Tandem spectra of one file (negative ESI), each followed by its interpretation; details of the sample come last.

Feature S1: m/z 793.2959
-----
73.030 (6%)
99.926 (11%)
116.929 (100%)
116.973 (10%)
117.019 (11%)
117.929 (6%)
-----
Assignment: Small ions: 117.019 C4H5O4-, 73.030 C3H5O2-. CE 27.5.

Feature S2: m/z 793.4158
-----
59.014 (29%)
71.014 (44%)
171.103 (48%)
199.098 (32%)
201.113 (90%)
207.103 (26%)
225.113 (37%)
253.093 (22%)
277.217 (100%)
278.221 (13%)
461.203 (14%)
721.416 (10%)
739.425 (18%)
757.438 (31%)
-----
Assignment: Small ions: 171.103 C9H15O3-, 71.014 C3H3O2-, 59.014 C2H3O2-. CE 27.5.

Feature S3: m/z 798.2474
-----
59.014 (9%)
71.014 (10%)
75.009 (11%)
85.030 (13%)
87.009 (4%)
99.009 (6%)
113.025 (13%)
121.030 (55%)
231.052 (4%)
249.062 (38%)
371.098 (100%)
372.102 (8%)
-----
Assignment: Small ions: 113.025 C5H5O3-, 99.009 C4H3O3-, 85.030 C4H5O2-, 75.009 C2H3O3-, 71.014 C3H3O2-, 59.014 C2H3O2-. CE 27.5.

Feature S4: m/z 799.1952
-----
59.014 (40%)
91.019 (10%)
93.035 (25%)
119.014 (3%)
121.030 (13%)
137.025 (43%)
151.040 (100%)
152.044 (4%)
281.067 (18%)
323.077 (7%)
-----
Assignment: Small ions: 93.035 C6H5O-, 59.014 C2H3O2-. Often a marker: 93.035 (phenolate); isomers are possible. CE 27.5.

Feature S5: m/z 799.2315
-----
85.030 (7%) = C4H5O2-
93.035 (15%) = C6H5O-
117.035 (9%) = C8H5O-
134.038 (81%) = C8H6O2-•
135.045 (7%) = C8H7O2-
137.025 (16%) = C7H5O3-
149.061 (7%) = C9H9O2-
173.046 (18%) = C7H9O5-
179.035 (7%) = C9H7O4-
191.056 (14%) = C7H11O6-
193.051 (100%) = C10H9O4-
194.054 (5%)
353.089 (8%) = C16H17O9-
367.104 (46%) = C17H19O9-
-----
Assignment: Tentative composition C35H43O21-. Estimated probability 0.86. CE 27.5.

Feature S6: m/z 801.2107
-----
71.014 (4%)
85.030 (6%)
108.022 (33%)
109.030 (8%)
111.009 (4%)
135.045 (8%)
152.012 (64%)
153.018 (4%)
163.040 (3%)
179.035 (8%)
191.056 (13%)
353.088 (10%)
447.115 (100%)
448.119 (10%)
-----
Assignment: Small ions: 109.030 C6H5O2-, 85.030 C4H5O2-. CE 27.5.

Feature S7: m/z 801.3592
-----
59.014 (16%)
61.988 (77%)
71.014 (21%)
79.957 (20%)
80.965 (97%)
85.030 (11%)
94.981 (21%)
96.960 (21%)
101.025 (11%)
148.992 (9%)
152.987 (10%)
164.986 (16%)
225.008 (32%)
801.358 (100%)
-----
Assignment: Small ions: 101.025 C4H5O3-, 85.030 C4H5O2-, 71.014 C3H3O2-, 59.014 C2H3O2-. CE 27.5.

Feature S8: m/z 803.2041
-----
59.014 (9%) = C2H3O2-
108.022 (8%)
133.030 (8%) = C8H5O2-
152.012 (12%) = C7H4O4-•
173.046 (9%) = C7H9O5-
191.056 (38%) = C7H11O6-
285.040 (11%) = C15H9O6-
297.041 (16%) = C16H9O6-
298.048 (12%) = C16H10O6-•
299.055 (9%)
327.051 (51%) = C17H11O7-
357.062 (38%) = C18H13O8-
447.093 (100%) = C21H19O11-
448.095 (12%)
-----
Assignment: Tentative composition C37H39O20-. Estimated probability 0.77. CE 27.5.

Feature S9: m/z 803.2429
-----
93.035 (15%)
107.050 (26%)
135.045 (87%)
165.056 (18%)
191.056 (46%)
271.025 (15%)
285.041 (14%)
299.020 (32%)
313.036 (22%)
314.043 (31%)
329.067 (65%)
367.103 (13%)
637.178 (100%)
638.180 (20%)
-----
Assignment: Small ions: 107.050 C7H7O-, 93.035 C6H5O-. CE 27.5.

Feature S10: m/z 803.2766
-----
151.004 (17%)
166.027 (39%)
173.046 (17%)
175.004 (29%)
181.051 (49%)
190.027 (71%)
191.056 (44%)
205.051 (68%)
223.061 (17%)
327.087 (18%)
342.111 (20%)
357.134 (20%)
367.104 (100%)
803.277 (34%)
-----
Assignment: Small ions: 173.046 C7H9O5-. CE 27.5.

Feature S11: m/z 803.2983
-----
69.035 (12%) = C4H5O-
79.019 (6%) = C5H3O-
85.029 (5%) = C4H5O2-
97.030 (6%) = C5H5O2-
107.014 (16%)
125.025 (14%) = C6H5O3-
135.009 (59%)
135.045 (4%) = C8H7O2-
166.027 (5%)
167.035 (100%) = C8H7O4-
168.039 (6%)
173.046 (6%) = C7H9O5-
191.056 (21%) = C7H11O6-
371.098 (6%) = C16H19O10-
-----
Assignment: Tentative composition C36H51O20-. Estimated probability 0.66. CE 27.5.

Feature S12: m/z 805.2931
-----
85.029 (14%) = C4H5O2-
137.025 (28%) = C7H5O3-
165.019 (100%) = C8H5O4-
166.027 (26%) = C8H6O4-•
179.035 (26%) = C9H7O4-
180.043 (57%) = C9H8O4-•
181.051 (31%) = C9H9O4-
191.056 (19%) = C7H11O6-
195.066 (73%) = C10H11O4-
210.053 (10%) = C10H10O5-•
225.077 (53%) = C11H13O5-
417.155 (38%) = C22H25O8-
595.219 (46%) = C32H35O11-
643.241 (23%) = C33H39O13-
-----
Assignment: [M-H]- of C39H50O18; a weak lead is COc1cc(C(O)C(CO)Oc2c(OC)cc(C3OCC4C(c5cc(OC)c(OC6OC(CO)C(O)C(O)C6O)c(OC)c5)OCC34)cc2OC)cc(OC)c1O or something close to it. Likely class: Lignan glycosides. Estimated probability 0.52. CE 27.5.

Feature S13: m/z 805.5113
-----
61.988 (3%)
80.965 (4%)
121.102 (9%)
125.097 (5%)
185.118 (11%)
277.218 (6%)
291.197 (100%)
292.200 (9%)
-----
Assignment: Small ions: 125.097 C8H13O-, 121.102 C9H13-. CE 27.5.

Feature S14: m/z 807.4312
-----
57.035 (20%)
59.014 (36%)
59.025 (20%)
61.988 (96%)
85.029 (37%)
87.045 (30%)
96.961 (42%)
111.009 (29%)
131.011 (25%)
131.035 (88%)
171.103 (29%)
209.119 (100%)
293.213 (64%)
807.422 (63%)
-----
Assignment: Small ions: 171.103 C9H15O3-, 131.035 C5H7O4-, 111.009 C5H3O3-, 87.045 C4H7O2-, 85.029 C4H5O2-, 59.014 C2H3O2-, 57.035 C3H5O-. CE 27.5.

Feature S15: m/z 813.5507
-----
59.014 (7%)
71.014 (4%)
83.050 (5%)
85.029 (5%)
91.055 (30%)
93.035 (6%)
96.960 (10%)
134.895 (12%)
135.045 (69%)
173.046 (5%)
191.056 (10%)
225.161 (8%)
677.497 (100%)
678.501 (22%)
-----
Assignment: Small ions: 173.046 C7H9O5-, 93.035 C6H5O-, 91.055 C7H7-, 83.050 C5H7O-, 59.014 C2H3O2-. CE 27.5.

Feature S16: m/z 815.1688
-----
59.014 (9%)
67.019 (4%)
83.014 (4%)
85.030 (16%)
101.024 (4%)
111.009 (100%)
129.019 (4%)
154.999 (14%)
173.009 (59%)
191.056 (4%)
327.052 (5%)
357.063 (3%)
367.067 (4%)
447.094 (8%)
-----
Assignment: Small ions: 173.009 C6H5O6-, 111.009 C5H3O3-, 85.030 C4H5O2-, 59.014 C2H3O2-. CE 27.5.

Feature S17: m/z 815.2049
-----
59.014 (4%)
133.030 (10%) = C8H5O2-
191.056 (31%) = C7H11O6-
284.032 (8%)
285.041 (8%) = C15H9O6-
297.041 (14%) = C16H9O6-
298.048 (9%)
299.056 (16%) = C16H11O6-
327.051 (100%) = C17H11O7-
328.055 (11%)
357.062 (26%) = C18H13O8-
367.105 (4%)
447.094 (90%) = C21H19O11-
448.098 (14%)
-----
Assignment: [M-H]- of C38H40O20; a weak lead is 7-O-(6-sinapoylglucosyl)isoorientin, COc1cc(C=CC(=O)OCC2OC(Oc3cc4oc(-c5ccc(O)c(O)c5)cc(=O)c4c(O)c3C3OC(CO)C(O)C(O)C3O)C(O)C(O)C2O)cc(OC)c1O or something close to it. Likely class: Flavonoids. Estimated probability 0.51. CE 27.5.
Possible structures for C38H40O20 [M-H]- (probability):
  7-O-(6-sinapoylglucosyl)isoorientin, COc1cc(C=CC(=O)OCC2OC(Oc3cc4oc(-c5ccc(O)c(O)c5)cc(=O)c4c(O)c3C3OC(CO)C(O)C(O)C3O)C(O)C(O)C2O)cc(OC)c1O (0.14)
  other (0.86)

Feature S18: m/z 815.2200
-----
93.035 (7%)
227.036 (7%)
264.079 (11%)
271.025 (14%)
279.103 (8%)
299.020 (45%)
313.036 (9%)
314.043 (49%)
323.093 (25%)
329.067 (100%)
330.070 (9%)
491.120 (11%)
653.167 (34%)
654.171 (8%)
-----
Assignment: Precursor loses C6H10O5 to 653.167. Small ions: 93.035 C6H5O-. CE 27.5.

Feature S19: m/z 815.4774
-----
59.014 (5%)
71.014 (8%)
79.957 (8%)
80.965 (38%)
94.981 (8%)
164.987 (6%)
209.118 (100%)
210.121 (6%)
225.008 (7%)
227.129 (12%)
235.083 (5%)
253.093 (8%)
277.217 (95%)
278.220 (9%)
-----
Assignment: Small ions: 71.014 C3H3O2-, 59.014 C2H3O2-. CE 27.5.

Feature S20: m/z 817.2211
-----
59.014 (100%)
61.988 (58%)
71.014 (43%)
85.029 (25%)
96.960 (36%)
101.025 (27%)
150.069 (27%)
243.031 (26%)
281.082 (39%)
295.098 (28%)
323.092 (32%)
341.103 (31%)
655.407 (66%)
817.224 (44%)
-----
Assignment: Small ions: 101.025 C4H5O3-, 85.029 C4H5O2-, 71.014 C3H3O2-, 59.014 C2H3O2-. CE 27.5.

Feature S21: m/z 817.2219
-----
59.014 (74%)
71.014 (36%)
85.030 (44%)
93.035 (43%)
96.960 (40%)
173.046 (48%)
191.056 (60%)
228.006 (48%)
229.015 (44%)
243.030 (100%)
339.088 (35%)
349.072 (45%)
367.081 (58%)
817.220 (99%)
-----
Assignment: Small ions: 173.046 C7H9O5-, 93.035 C6H5O-, 85.030 C4H5O2-, 71.014 C3H3O2-, 59.014 C2H3O2-. Often a marker: 93.035 (phenolate); isomers are possible. CE 27.5.

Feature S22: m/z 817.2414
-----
85.030 (7%) = C4H5O2-
93.035 (4%) = C6H5O-
135.046 (5%) = C8H7O2-
173.046 (8%) = C7H9O5-
179.035 (5%) = C9H7O4-
191.056 (100%) = C7H11O6-
192.060 (5%)
353.088 (16%) = C16H17O9-
-----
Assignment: Tentative composition C35H45O22-. Estimated probability 0.61. CE 27.5.

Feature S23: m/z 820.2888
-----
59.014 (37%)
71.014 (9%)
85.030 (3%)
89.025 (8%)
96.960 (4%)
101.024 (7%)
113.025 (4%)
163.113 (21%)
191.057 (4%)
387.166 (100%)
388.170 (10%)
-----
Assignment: Small ions: 163.113 C11H15O-, 101.024 C4H5O3-, 89.025 C3H5O3-, 71.014 C3H3O2-, 59.014 C2H3O2-. CE 27.5.

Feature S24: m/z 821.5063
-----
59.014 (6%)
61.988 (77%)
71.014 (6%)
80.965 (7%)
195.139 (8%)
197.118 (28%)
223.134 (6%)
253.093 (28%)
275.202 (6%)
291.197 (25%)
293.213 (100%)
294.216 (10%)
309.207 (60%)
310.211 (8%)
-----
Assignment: Small ions: 71.014 C3H3O2-, 59.014 C2H3O2-. CE 27.5.

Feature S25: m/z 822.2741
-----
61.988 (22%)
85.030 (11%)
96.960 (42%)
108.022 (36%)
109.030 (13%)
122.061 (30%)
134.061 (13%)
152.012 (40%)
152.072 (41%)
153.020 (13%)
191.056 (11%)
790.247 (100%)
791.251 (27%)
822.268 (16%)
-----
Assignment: Small ions: 152.072 C8H10NO2-, 122.061 C7H8NO-, 109.030 C6H5O2-, 85.030 C4H5O2-. CE 27.5.

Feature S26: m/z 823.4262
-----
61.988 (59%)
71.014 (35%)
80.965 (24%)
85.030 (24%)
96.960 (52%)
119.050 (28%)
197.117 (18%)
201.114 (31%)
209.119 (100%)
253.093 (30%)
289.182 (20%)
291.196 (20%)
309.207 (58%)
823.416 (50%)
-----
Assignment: Small ions: 85.030 C4H5O2-, 71.014 C3H3O2-. CE 27.5.

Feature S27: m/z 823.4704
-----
59.014 (29%) = C2H3O2-
71.014 (25%) = C3H3O2-
80.965 (32%)
125.097 (70%) = C8H13O-
171.103 (33%) = C9H15O3-
187.098 (31%) = C9H15O4-
253.093 (33%) = C9H17O8-
255.233 (38%) = C16H31O2-
277.217 (67%) = C18H29O2-
293.213 (22%) = C18H29O3-
309.207 (24%) = C18H29O4-
327.218 (89%) = C18H31O5-
733.384 (24%)
823.471 (100%) = C40H71O17- (precursor)
-----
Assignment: Tentative composition C40H71O17-. Estimated probability 0.56. CE 27.5.

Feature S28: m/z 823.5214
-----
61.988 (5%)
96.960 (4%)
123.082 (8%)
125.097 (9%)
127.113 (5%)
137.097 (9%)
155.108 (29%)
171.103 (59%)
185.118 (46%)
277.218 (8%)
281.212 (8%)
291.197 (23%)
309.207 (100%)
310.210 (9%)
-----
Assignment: Small ions: 171.103 C9H15O3-, 155.108 C9H15O2-, 137.097 C9H13O-, 125.097 C8H13O-, 123.082 C8H11O-. CE 27.5.

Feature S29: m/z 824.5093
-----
78.959 (9%) = O3P-
83.014 (9%) = C4H3O2-
97.066 (9%) = C6H9O-
125.097 (18%) = C8H13O-
163.113 (17%) = C11H15O-
185.118 (12%) = C10H17O3-
191.144 (16%) = C13H19O-
209.118 (81%) = C12H17O3-
245.191 (27%) = C17H25O-
277.217 (91%) = C18H29O2-
289.181 (100%) = C18H25O3-
290.185 (10%)
307.192 (90%) = C18H27O4-
502.294 (38%) = C25H45NO7P-
-----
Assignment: C44H75NO11P-; most likely C44H76NO11P as [M-H]-. No structure assigned. Likely class: Glycerophospholipids. Estimated probability 0.82. CE 27.5.
Possible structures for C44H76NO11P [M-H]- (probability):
  CCC=CCC=CCC=CCCCCCCCC(=O)OCC(COP(=O)([O-])OCC[N+](C)(C)C)OC(=O)CC=CCC1C(O)CC(O)C1C=CC(O)CCCCC (0.10)
  CCC=CCC=CCC=CCCCCCCCC(=O)OC(COC(=O)CC=CCC1C(O)CC(O)C1C=CC(O)CCCCC)COP(=O)([O-])OCC[N+](C)(C)C (0.04)
  other (0.86)

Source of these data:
Organism listed for the study: Phyllostachys edulis
Instrument: Q Exactive
Project: Reference metabolome of Phyllostachys edulis, several tissues, redundant spectra removed
